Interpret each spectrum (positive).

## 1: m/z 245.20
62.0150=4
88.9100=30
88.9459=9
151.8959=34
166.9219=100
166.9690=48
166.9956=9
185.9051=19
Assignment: Likely inorganic or metal-containing ion. Estimated probability 0.80. Observed at 78 s.

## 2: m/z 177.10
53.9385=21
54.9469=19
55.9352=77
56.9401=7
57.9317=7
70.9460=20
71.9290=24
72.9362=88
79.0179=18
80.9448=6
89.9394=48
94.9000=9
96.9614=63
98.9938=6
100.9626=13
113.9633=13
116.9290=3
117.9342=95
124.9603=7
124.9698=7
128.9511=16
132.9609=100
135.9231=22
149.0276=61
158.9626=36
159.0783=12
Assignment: Likely inorganic or metal-containing ion. Estimated probability 0.80. Observed at 77 s.

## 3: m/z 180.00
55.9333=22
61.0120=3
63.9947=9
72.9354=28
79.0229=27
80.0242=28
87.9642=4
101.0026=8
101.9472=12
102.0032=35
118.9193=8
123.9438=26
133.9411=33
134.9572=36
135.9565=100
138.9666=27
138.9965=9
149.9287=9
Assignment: Likely inorganic or metal-containing ion. Estimated probability 0.80. Observed at 78 s.

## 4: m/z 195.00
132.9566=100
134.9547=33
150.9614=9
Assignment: Likely inorganic or metal-containing ion. This scan alone may not settle the call. Estimated probability 0.78. Observed at 78 s.

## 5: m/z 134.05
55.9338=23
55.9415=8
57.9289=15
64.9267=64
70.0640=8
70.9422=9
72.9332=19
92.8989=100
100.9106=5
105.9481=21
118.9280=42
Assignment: Likely inorganic or metal-containing ion. This scan alone may not settle the call. Estimated probability 0.78. Observed at 79 s.

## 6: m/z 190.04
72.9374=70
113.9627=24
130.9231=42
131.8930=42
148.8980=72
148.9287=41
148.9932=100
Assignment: Likely inorganic or metal-containing ion. This scan alone may not settle the call. Estimated probability 0.78. Observed at 77 s.

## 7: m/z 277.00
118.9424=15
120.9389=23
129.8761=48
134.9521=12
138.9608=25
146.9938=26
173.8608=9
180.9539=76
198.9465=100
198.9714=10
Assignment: Likely inorganic or metal-containing ion. This scan alone may not settle the call. Estimated probability 0.78. Observed at 78 s.

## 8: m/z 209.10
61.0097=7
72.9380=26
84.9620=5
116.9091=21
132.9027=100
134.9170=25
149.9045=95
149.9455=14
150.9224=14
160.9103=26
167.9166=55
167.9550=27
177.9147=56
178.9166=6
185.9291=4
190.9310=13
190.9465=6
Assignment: Likely inorganic or metal-containing ion. Estimated probability 0.80. Observed at 78 s.

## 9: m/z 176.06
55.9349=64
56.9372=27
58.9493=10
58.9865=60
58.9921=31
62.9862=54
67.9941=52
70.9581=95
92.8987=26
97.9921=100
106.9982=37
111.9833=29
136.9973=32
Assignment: Likely inorganic or metal-containing ion. This scan alone may not settle the call. Estimated probability 0.78. Observed at 79 s.

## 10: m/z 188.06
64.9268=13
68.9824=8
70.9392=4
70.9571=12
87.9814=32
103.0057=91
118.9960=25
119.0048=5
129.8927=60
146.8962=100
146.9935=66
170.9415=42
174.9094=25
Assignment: Likely inorganic or metal-containing ion. This scan alone may not settle the call. Estimated probability 0.78. Observed at 79 s.

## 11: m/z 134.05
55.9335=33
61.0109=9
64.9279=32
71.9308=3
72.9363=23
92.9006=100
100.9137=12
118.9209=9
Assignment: Likely inorganic or metal-containing ion. This scan alone may not settle the call. Estimated probability 0.78. Observed at 77 s.

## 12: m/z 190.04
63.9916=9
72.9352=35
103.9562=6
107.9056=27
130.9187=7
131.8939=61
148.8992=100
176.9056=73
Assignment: Likely inorganic or metal-containing ion. Estimated probability 0.80. Observed at 79 s.

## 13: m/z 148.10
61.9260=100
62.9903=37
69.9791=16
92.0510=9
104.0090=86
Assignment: Likely inorganic or metal-containing ion. This scan alone may not settle the call. Estimated probability 0.78. Observed at 77 s.

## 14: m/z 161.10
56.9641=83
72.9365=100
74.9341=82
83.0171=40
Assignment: Likely inorganic or metal-containing ion. This scan alone may not settle the call. Estimated probability 0.78. Observed at 77 s.

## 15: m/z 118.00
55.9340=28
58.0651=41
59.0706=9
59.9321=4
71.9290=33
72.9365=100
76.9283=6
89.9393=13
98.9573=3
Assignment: Likely inorganic or metal-containing ion. Estimated probability 0.80. Observed at 78 s.

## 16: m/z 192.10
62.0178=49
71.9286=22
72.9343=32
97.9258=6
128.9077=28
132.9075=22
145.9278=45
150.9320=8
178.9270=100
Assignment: Likely inorganic or metal-containing ion. This scan alone may not settle the call. Estimated probability 0.78. Observed at 77 s.

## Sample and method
Mass spectrometer: ABI Sciex 5600 TripleTOF
Preparation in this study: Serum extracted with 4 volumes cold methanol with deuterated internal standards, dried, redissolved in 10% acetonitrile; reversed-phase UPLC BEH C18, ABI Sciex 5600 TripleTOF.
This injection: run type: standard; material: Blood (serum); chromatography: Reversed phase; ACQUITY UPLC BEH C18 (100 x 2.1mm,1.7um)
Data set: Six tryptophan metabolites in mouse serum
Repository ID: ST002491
